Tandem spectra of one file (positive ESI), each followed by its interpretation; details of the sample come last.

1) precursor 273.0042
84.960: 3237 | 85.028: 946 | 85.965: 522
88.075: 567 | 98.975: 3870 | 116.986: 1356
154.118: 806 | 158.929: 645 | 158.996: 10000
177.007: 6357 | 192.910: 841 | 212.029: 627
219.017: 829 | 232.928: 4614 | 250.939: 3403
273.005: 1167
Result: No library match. No formula scored well. RT 0.3 min.

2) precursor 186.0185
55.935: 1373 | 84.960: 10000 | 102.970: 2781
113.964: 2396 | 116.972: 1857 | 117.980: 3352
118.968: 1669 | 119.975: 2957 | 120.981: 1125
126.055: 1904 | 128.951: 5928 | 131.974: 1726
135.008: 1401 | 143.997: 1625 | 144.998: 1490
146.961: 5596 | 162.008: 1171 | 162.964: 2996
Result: Likely inorganic or metal-containing ion. (p = 0.80). RT 0.3 min.

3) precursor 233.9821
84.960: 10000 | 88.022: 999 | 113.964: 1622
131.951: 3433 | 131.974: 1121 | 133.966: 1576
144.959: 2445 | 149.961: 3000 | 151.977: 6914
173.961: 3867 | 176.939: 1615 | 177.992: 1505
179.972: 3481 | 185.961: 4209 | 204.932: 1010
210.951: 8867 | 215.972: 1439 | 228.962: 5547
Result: Likely inorganic or metal-containing ion. (p = 0.65). RT 0.3 min.

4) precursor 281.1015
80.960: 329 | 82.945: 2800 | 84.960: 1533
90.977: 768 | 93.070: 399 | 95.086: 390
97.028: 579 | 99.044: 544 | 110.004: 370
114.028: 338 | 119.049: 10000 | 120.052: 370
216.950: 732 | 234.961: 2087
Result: Tentative composition C14H17O6+. (p = 0.64). RT 5.1 min.
Possible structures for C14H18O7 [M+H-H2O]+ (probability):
- 0.15 Cc1ccc(C(=O)OCC2OC(O)C(O)C(O)C2O)cc1 (in silico)
- 0.85 none of these

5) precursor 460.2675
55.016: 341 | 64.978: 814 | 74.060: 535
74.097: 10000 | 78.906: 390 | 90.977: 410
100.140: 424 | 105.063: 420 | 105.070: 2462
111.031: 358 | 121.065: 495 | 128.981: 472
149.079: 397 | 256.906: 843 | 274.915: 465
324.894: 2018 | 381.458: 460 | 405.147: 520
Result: Tentative composition C26H38NO6+. This scan alone may not settle the call. (p = 0.54). RT 5.1 min.

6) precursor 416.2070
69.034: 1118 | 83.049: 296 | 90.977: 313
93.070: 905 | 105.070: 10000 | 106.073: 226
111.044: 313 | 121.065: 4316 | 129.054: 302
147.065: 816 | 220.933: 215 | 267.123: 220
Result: Tentative composition C18H35NNaO6S+. This ion alone may not settle the call. (p = 0.57). RT 5.1 min.

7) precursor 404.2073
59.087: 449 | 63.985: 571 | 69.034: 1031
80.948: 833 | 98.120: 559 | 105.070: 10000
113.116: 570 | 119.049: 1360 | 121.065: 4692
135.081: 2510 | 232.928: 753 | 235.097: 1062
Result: Likely formula C22H26O6 ([M+NH4]+, ion C22H30NO6+). (p = 0.87). RT 5.5 min.
Possible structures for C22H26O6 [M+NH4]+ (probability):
- 0.34 Cc1ccc(C2OC3COC(c4ccc(C)cc4)OC3C(C(O)CO)O2)cc1
- 0.11 Cc1ccc(C2OCC(C3OC(c4ccc(C)cc4)OC3C(O)CO)O2)cc1
- 0.10 Cc1ccc(C2OCC(C(O)C(O)C3COC(c4ccc(C)cc4)O3)O2)cc1
- 0.07 Cc1ccc(COC2OC3COC(c4ccc(C)cc4)OC3C(O)C2O)cc1
- 0.05 CC1(c2ccccc2)OC2COC(C)(c3ccccc3)OC2C(C(O)CO)O1
- 0.33 none of these

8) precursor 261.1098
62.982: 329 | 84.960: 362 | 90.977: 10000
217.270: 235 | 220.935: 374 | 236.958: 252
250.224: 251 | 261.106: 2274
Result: Likely inorganic or metal-containing ion. (p = 0.80). RT 5.8 min.

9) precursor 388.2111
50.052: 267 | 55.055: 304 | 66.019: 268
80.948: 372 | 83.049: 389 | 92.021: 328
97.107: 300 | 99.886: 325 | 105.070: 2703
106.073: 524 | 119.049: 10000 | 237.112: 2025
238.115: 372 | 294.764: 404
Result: Likely formula C22H26O5 ([M+NH4]+, ion C22H30NO5+). (p = 0.82). RT 5.9 min.

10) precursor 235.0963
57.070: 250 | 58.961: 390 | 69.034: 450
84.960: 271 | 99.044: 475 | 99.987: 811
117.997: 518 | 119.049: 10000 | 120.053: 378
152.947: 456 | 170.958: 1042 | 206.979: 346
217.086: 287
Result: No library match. Ranked ion formulas (unconfirmed): C13H15O4+ (46% of fragment height). Top candidate: [M+H]+ of C13H14O4. RT 6.0 min.

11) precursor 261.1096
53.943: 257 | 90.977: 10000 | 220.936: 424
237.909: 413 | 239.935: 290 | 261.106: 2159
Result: Likely inorganic or metal-containing ion. (p = 0.80). RT 6.5 min.

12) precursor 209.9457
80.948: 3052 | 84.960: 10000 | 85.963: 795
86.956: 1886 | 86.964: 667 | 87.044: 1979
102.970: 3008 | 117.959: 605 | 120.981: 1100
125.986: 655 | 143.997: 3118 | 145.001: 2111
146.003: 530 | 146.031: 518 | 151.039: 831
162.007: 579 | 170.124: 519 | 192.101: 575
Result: Likely inorganic or metal-containing ion. (p = 0.80). RT 6.7 min.

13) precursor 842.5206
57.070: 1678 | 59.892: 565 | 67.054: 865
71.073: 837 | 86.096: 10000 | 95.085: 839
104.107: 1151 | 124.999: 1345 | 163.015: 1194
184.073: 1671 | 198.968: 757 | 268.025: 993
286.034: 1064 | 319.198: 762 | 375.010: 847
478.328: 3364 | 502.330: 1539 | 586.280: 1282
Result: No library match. No formula scored well. RT 7.0 min.

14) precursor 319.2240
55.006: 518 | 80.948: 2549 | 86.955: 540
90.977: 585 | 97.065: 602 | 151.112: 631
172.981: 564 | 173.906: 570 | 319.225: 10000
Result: Ion formula C18H32NaO3+; adduct and structure open. This ion alone may not settle the call. RT 7.0 min.

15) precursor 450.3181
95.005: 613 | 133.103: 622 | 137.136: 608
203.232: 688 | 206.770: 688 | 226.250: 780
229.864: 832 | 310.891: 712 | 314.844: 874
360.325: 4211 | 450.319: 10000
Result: Tentative composition C24H45NNaO5+. This ion alone may not settle the call. RT 7.5 min.

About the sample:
This injection: blank injection
